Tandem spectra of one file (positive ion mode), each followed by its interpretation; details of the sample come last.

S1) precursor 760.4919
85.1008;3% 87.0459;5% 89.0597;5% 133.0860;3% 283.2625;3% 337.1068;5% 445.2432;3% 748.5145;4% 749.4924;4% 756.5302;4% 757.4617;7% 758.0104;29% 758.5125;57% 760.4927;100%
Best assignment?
Fragments with one fitting formula: 133.0860 C6H13O3+, 89.0597 C4H9O2+. No formula scored well. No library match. Retention time: 7.4 min.

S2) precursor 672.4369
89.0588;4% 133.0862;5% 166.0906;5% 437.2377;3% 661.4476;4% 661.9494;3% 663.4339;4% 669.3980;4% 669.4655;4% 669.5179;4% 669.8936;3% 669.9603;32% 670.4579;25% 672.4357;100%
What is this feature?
Fragments with one fitting formula: 133.0862 C6H13O3+, 89.0588 C4H9O2+. No formula scored well. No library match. Retention time: 7.5 min.

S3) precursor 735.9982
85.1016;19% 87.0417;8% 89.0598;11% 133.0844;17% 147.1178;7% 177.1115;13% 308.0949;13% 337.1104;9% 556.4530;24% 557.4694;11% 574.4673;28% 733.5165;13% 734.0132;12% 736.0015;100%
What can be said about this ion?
Fragments with one fitting formula: 89.0598 C4H9O2+, 85.1016 C6H13+. No formula scored well. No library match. Retention time: 7.4 min.

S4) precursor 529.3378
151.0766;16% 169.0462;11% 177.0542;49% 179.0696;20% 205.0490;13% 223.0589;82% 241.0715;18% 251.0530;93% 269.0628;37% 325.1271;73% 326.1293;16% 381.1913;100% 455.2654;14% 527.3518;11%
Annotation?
Best ion formula, uncertain: C28H49O9+. Retention time: 7.5 min.

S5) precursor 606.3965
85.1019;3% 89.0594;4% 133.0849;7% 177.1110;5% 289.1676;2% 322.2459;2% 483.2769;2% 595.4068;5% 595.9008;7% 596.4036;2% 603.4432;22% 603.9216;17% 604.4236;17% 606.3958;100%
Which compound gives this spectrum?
Fragments with one fitting formula: 89.0594 C4H9O2+, 85.1019 C6H13+. No formula scored well. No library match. Retention time: 7.6 min.

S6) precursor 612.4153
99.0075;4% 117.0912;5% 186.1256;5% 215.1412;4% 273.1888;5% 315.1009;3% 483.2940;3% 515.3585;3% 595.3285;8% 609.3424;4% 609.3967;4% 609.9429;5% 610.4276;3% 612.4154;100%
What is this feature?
Fragments with one fitting formula: 117.0912 C6H13O2+, 99.0075 C4H3O3+. No formula scored well. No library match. Retention time: 7.4 min.

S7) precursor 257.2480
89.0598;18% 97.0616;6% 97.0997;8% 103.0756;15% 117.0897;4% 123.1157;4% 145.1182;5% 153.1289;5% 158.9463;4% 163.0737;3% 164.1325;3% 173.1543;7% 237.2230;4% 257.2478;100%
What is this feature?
Ion C16H33O2+, likely [M+H]+ of C16H32O2; structure open. Retention time: 7.5 min.

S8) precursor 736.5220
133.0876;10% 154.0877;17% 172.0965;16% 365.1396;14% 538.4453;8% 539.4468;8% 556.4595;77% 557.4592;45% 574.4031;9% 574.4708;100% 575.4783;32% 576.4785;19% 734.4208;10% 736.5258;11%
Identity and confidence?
Best ion formula, uncertain: C36H75NNaO12+. This ion alone may not settle the call. Retention time: 7.4 min.

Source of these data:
Source: Homo sapiens
MS platform: maXis
This injection: material: feces
Study: Danone fermentation study
MassIVE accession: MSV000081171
